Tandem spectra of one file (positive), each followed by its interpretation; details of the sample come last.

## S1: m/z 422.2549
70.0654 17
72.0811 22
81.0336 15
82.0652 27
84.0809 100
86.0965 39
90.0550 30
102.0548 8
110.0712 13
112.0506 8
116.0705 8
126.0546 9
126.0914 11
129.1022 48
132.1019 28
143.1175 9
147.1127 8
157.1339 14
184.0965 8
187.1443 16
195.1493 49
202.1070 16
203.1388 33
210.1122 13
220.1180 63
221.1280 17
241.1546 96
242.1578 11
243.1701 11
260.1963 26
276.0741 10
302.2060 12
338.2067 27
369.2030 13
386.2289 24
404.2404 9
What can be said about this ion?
By mass alone: 147.1127 C6H15N2O2+, 116.0705 C5H10NO2+, 102.0548 C4H8NO2+, 90.0550 C3H8NO2+, 86.0965 C5H12N+, 84.0809 C5H10N+, 82.0652 C5H8N+, 72.0811 C4H10N+, 70.0654 C4H8N+. Formula: undetermined. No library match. Elutes at 0.6 min.

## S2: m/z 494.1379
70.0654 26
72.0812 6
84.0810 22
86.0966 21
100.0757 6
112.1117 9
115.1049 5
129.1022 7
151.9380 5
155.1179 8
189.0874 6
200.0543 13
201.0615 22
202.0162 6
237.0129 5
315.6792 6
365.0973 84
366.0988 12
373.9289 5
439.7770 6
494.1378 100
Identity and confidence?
Tentatively 10-Formyldihydrofolate, Nc1nc2c(c(=O)[nH]1)N=C(CN(C=O)c1ccc(C(=O)NC(CCC(=O)O)C(=O)O)cc1)CN2 (C20H21N7O7, [M+Na]+). Class: Carboxylic acids and derivatives. This ion alone may not settle the call. Confidence 0.57. Elutes at 1.2 min.
Peak formulas, by exact mass: 494.1378 precursor | 365.0973 C15H14N6NaO4+ | 201.0615 C6H9N4O4+ | 155.1179 C8H15N2O+ | 129.1022 C6H13N2O+ | 112.1117 C7H14N+ | 100.0757 C5H10NO+ | 86.0966 C5H12N+ | 84.0810 C5H10N+ | 72.0812 C4H10N+ | 70.0654 C4H8N+

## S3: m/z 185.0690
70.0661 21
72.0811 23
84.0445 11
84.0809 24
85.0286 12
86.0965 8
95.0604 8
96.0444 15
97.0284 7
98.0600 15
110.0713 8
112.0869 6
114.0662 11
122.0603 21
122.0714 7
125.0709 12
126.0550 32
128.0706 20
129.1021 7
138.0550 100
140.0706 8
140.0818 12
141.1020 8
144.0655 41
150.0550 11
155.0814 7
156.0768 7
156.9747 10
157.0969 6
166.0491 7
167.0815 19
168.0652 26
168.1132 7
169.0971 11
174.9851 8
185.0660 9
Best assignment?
By mass alone: 144.0655 C6H10NO3+, 95.0604 C5H7N2+, 84.0445 C4H6NO+, 72.0811 C4H10N+, 70.0661 C4H8N+. Formula: undetermined. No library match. Elutes at 0.3 min.

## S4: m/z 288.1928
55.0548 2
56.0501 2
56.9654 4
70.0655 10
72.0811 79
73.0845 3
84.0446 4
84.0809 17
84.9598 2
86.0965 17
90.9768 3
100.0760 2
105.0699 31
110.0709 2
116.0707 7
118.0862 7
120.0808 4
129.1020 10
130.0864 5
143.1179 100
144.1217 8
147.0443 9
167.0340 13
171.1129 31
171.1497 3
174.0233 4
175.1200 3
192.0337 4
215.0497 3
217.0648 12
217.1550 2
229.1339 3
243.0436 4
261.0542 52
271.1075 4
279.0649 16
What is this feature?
Tentatively Ala-Val-Val, CC(N)C(=O)NC(C(=O)NC(C(=O)O)C(C)C)C(C)C or a related isomer (C13H25N3O4, [M+H]+). Confidence 0.58. Elutes at 0.9 min.
Candidates for C13H25N3O4 [M+H]+, with the chance of each: Ala-Val-Val, CC(N)C(=O)NC(C(=O)NC(C(=O)O)C(C)C)C(C)C: 0.58 | other: 0.42
Peak formulas, by exact mass: 171.1129 C8H15N2O2+ | 147.0443 C9H7O2+ | 143.1179 C7H15N2O+ | 130.0864 C6H12NO2+ | 129.1020 C6H13N2O+ | 120.0808 C8H10N+ | 118.0862 C5H12NO2+ | 116.0707 C5H10NO2+ | 105.0699 C8H9+ | 86.0965 C5H12N+ | 84.0809 C5H10N+ | 72.0811 C4H10N+ | 70.0655 C4H8N+

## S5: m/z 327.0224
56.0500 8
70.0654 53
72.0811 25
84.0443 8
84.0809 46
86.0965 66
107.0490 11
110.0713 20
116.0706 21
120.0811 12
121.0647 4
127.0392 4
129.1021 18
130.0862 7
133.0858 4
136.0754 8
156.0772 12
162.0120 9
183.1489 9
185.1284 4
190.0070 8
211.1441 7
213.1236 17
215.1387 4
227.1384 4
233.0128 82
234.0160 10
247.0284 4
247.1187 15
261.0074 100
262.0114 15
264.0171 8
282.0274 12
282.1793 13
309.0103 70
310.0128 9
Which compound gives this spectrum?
Tentatively Hirudonucleodisulfide b, CSc1c(C(O)CO)sc2nc3[nH]c(=O)[nH]c(=O)c3nc12 (C11H10N4O4S2, [M+H]+). Elutes at 1.5 min.

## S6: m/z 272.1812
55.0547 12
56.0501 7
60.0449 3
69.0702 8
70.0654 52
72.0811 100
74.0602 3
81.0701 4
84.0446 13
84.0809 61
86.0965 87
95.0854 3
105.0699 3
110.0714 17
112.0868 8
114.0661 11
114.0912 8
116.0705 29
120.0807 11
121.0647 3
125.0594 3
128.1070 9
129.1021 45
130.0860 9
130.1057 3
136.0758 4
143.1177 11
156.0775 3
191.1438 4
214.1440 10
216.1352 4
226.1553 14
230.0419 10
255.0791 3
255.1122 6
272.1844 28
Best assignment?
By mass alone: 86.0965 C5H12N+, 84.0809 C5H10N+, 84.0446 C4H6NO+, 72.0811 C4H10N+, 70.0654 C4H8N+, 69.0702 C5H9+, 56.0501 C3H6N+, 55.0547 C4H7+. Candidate ion formulas, none certain: C18H23FN+ (48% of fragment height). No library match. Elutes at 1.6 min.

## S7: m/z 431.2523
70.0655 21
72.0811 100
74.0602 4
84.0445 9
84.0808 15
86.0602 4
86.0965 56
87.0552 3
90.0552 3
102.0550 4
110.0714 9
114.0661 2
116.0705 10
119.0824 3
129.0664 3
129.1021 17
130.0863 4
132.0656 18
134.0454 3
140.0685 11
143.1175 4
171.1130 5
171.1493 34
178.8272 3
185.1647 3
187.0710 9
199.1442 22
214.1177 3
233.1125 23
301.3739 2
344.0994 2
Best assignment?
By mass alone: 132.0656 C5H10NO3+, 116.0705 C5H10NO2+, 86.0965 C5H12N+, 84.0808 C5H10N+, 84.0445 C4H6NO+, 72.0811 C4H10N+, 70.0655 C4H8N+. Candidate ion formulas, none certain: C24H35N2O5+ (92% of fragment height). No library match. Elutes at 1.1 min.

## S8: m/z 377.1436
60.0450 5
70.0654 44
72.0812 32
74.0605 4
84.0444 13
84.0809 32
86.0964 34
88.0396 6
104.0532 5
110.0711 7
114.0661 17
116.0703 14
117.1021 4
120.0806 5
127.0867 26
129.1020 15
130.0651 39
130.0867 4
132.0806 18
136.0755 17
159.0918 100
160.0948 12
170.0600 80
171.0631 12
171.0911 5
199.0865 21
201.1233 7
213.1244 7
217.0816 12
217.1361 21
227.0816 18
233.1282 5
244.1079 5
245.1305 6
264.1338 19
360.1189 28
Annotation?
Tentatively NC(Cc1c[nH]c2ccccc12)C(=O)NCC(=O)NC(CC(=O)O)C(=O)O or a related isomer (C17H20N4O6, [M+H]+). Confidence 0.51. Elutes at 1.1 min.
Candidates for C17H20N4O6 [M+H]+, with the chance of each: NC(Cc1c[nH]c2ccccc12)C(=O)NCC(=O)NC(CC(=O)O)C(=O)O: 0.37 | other: 0.63
Peak formulas, by exact mass: 360.1189 C17H18N3O6+ (NH3 lost) | 264.1338 C13H18N3O3+ | 244.1079 C13H14N3O2+ | 233.1282 C13H17N2O2+ | 227.0816 C13H11N2O2+ | 217.0816 C8H13N2O5+ | 213.1244 C10H17N2O3+ | 201.1233 C9H17N2O3+ | 199.0865 C12H11N2O+ | 171.0911 C11H11N2+ | 170.0600 C11H8NO+ | 159.0918 C10H11N2+ | 136.0755 C8H10NO+ | 132.0806 C9H10N+ | 130.0867 C6H12NO2+ | 130.0651 C9H8N+ | 129.1020 C6H13N2O+ | 127.0867 C6H11N2O+ | 120.0806 C8H10N+ | 117.1021 C5H13N2O+ | 116.0703 C5H10NO2+ | 114.0661 C4H8N3O+ | 110.0711 C5H8N3+ | 88.0396 C3H6NO2+ | 86.0964 C5H12N+ | 84.0809 C5H10N+ | 84.0444 C4H6NO+ | 74.0605 C3H8NO+ | 72.0812 C4H10N+ | 70.0654 C4H8N+ | 60.0450 C2H6NO+

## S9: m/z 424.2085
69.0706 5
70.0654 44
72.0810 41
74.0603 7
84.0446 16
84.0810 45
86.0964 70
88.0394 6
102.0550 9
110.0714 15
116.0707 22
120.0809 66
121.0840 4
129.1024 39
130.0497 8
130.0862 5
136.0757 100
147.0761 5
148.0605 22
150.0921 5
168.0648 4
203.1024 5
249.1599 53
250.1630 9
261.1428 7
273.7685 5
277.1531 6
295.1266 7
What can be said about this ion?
Tentatively Tyr-Leu-Glu, CC(C)CC(NC(=O)C(N)Cc1ccc(O)cc1)C(=O)NC(CCC(=O)O)C(=O)O or a related isomer (C20H29N3O7, [M+H]+). Class: Polypeptides. Confidence 0.52. Elutes at 1.4 min.
Candidates for C20H29N3O7 [M+H]+, with the chance of each: Tyr-Leu-Glu, CC(C)CC(NC(=O)C(N)Cc1ccc(O)cc1)C(=O)NC(CCC(=O)O)C(=O)O: 0.10 | Leu-Tyr-Glu, CC(C)CC(N)C(=O)NC(Cc1ccc(O)cc1)C(=O)NC(CCC(=O)O)C(=O)O: 0.04 | Tyr-Ile-Glu, CCC(C)C(NC(=O)C(N)Cc1ccc(O)cc1)C(=O)NC(CCC(=O)O)C(=O)O: 0.04 | other: 0.82
Peak formulas, by exact mass: 277.1531 C15H21N2O3+ | 261.1428 C11H21N2O5+ | 249.1599 C14H21N2O2+ | 203.1024 C8H15N2O4+ | 168.0648 C8H10NO3+ | 150.0921 C9H12NO+ | 148.0605 C5H10NO4+ | 147.0761 C5H11N2O3+ | 136.0757 C8H10NO+ | 130.0862 C6H12NO2+ | 130.0497 C5H8NO3+ | 129.1024 C6H13N2O+ | 120.0809 C8H10N+ | 116.0707 C5H10NO2+ | 110.0714 C5H8N3+ | 102.0550 C4H8NO2+ | 88.0394 C3H6NO2+ | 86.0964 C5H12N+ | 84.0810 C5H10N+ | 84.0446 C4H6NO+ | 74.0603 C3H8NO+ | 72.0810 C4H10N+ | 70.0654 C4H8N+ | 69.0706 C5H9+

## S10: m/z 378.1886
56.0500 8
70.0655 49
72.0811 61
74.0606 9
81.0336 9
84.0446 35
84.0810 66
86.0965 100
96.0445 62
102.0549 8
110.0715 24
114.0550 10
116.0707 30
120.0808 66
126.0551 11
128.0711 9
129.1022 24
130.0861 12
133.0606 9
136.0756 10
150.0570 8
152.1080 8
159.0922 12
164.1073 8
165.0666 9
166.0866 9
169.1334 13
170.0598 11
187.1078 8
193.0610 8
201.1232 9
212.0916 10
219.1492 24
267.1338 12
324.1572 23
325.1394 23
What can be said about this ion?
Mass differences fit 3 H2O to 324.1572. By mass alone: 152.1080 C9H14NO+, 128.0711 C6H10NO2+, 120.0808 C8H10N+, 116.0707 C5H10NO2+, 114.0550 C5H8NO2+, 102.0549 C4H8NO2+, 86.0965 C5H12N+, 84.0810 C5H10N+, 84.0446 C4H6NO+, 74.0606 C3H8NO+, 72.0811 C4H10N+, 70.0655 C4H8N+, 56.0500 C3H6N+. Formula: undetermined. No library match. Elutes at 0.8 min.

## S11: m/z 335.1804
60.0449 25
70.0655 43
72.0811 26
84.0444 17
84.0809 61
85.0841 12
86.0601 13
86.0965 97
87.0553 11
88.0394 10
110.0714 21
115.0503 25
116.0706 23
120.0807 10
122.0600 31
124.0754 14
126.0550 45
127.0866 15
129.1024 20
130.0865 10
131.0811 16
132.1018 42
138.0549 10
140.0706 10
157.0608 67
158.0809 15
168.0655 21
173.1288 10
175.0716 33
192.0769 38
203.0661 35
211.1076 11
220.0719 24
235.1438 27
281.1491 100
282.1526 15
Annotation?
Mass differences fit 3 H2O to 281.1491, C8H13NO5 to 132.1018. By mass alone: 131.0811 C5H11N2O2+, 120.0807 C8H10N+, 116.0706 C5H10NO2+, 88.0394 C3H6NO2+, 87.0553 C3H7N2O+, 86.0965 C5H12N+, 86.0601 C4H8NO+, 84.0809 C5H10N+, 84.0444 C4H6NO+, 72.0811 C4H10N+, 70.0655 C4H8N+, 60.0449 C2H6NO+. Formula: undetermined. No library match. Elutes at 0.7 min.

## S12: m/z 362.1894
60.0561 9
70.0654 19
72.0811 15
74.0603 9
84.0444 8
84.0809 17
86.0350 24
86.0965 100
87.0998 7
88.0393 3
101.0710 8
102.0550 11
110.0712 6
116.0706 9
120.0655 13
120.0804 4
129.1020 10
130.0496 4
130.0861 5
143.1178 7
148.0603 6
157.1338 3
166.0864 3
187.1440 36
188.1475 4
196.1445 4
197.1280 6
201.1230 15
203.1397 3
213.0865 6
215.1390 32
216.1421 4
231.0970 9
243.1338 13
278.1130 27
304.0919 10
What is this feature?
Tentatively Leu-Thr-Glu, CC(C)CC(N)C(=O)NC(C(=O)NC(CCC(=O)O)C(=O)O)C(C)O or a related isomer (C15H27N3O7, [M+H]+). Class: Polypeptides. Confidence 0.51. Elutes at 0.6 min.
Candidates for C15H27N3O7 [M+H]+, with the chance of each: Leu-Glu-Thr, CC(C)CC(N)C(=O)NC(CCC(=O)O)C(=O)NC(C(=O)O)C(C)O: 0.09 | Ile-Glu-Thr, CCC(C)C(N)C(=O)NC(CCC(=O)O)C(=O)NC(C(=O)O)C(C)O: 0.05 | Leu-Thr-Glu, CC(C)CC(N)C(=O)NC(C(=O)NC(CCC(=O)O)C(=O)O)C(C)O: 0.04 | other: 0.82
Peak formulas, by exact mass: 278.1130 C13H16N3O4+ (C2H12O3 lost) | 243.1338 C11H19N2O4+ | 231.0970 C9H15N2O5+ | 215.1390 C10H19N2O3+ | 213.0865 C9H13N2O4+ | 201.1230 C9H17N2O3+ | 197.1280 C10H17N2O2+ | 187.1440 C9H19N2O2+ | 148.0603 C5H10NO4+ | 143.1178 C7H15N2O+ | 130.0861 C6H12NO2+ | 130.0496 C5H8NO3+ | 129.1020 C6H13N2O+ | 120.0655 C4H10NO3+ | 116.0706 C5H10NO2+ | 110.0712 C5H8N3+ | 102.0550 C4H8NO2+ | 101.0710 C4H9N2O+ | 86.0965 C5H12N+ | 84.0809 C5H10N+ | 84.0444 C4H6NO+ | 74.0603 C3H8NO+ | 72.0811 C4H10N+ | 70.0654 C4H8N+

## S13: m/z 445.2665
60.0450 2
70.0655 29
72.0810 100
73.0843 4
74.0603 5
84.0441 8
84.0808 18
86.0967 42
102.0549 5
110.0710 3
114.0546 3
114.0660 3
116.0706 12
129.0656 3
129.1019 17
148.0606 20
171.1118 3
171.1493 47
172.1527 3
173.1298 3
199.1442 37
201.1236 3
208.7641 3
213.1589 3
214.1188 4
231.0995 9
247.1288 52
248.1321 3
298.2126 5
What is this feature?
Ion C20H37N4O7+, likely [M+H]+ of C20H36N4O7; structure open. A better scan would help confirm this. Confidence 0.84. Elutes at 1.3 min.
Peak formulas, by exact mass: 298.2126 C15H28N3O3+ | 247.1288 C10H19N2O5+ | 214.1188 C9H16N3O3+ | 199.1442 C10H19N2O2+ | 171.1493 C9H19N2O+ | 148.0606 C5H10NO4+ | 129.1019 C6H13N2O+ | 116.0706 C5H10NO2+ | 102.0549 C4H8NO2+ | 86.0967 C5H12N+ | 84.0808 C5H10N+ | 84.0441 C4H6NO+ | 74.0603 C3H8NO+ | 72.0810 C4H10N+ | 70.0655 C4H8N+

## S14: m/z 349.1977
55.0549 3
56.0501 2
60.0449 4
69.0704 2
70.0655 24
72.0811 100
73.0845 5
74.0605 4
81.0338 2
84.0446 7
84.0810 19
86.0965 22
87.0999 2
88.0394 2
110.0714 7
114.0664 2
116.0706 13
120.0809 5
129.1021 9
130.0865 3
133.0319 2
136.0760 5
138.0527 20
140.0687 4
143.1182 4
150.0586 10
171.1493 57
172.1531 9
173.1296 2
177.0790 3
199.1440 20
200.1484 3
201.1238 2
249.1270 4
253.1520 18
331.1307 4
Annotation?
Ion C15H30N3O4S+, likely [M+H]+ of C15H29N3O4S; structure open. What was isolated is the M+1 isotope of that ion. Confidence 0.75. Elutes at 1.6 min.

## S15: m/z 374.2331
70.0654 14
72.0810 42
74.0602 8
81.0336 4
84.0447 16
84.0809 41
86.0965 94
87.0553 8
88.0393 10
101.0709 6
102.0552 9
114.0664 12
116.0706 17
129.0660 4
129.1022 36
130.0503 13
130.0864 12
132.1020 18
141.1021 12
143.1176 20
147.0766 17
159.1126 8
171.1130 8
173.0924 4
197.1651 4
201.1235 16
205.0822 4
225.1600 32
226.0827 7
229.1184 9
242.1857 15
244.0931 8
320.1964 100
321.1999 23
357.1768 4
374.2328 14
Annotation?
By mass alone: 130.0503 C5H8NO3+, 116.0706 C5H10NO2+, 102.0552 C4H8NO2+, 101.0709 C4H9N2O+, 88.0393 C3H6NO2+, 87.0553 C3H7N2O+, 86.0965 C5H12N+, 84.0809 C5H10N+, 84.0447 C4H6NO+, 74.0602 C3H8NO+, 72.0810 C4H10N+, 70.0654 C4H8N+. Formula: undetermined. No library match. Elutes at 0.7 min.

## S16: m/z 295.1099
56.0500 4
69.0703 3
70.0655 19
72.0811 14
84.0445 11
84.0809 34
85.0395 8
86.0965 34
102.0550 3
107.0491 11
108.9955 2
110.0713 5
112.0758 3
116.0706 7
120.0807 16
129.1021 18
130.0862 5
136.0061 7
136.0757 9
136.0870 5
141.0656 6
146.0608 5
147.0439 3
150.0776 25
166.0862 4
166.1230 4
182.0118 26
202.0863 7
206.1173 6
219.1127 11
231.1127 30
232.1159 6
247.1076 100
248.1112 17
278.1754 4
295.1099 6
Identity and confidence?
Tentative composition C14H19N2O3S+. Confidence 0.68. Elutes at 1.6 min.
Candidates for C14H18N2O3S [M+H]+, with the chance of each: CSCCC1NC(=O)C(Cc2ccc(O)cc2)NC1=O: 0.50 | other: 0.50
Peak formulas, by exact mass: 295.1099 precursor | 247.1076 C13H15N2O3+ (CH4S lost) | 231.1127 C13H15N2O2+ (CH4OS lost) | 219.1127 C12H15N2O2+ (C2H4OS lost) | 206.1173 C12H16NO2+ (C2H3NOS lost) | 202.0863 C12H12NO2+ (C2H7NOS lost) | 166.0862 C9H12NO2+ | 146.0608 C9H8NO+ | 141.0656 C6H9N2O2+ | 136.0757 C8H10NO+ | 136.0061 C3H6NO3S+ | 130.0862 C6H12NO2+ | 129.1021 C6H13N2O+ | 120.0807 C8H10N+ | 116.0706 C5H10NO2+ | 107.0491 C7H7O+ | 86.0965 C5H12N+ | 85.0395 C3H5N2O+ | 84.0809 C5H10N+ | 84.0445 C4H6NO+ | 72.0811 C4H10N+ | 70.0655 C4H8N+

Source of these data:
Sample origin: Mus musculus
Instrument: Q Exactive
Study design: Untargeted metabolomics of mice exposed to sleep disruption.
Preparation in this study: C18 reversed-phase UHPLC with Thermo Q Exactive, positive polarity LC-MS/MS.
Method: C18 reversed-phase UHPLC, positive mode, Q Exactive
Treatment: sleep disruption (group not specified)
Strain: C57BL/6N
Study: ONR MouseStudy
MassIVE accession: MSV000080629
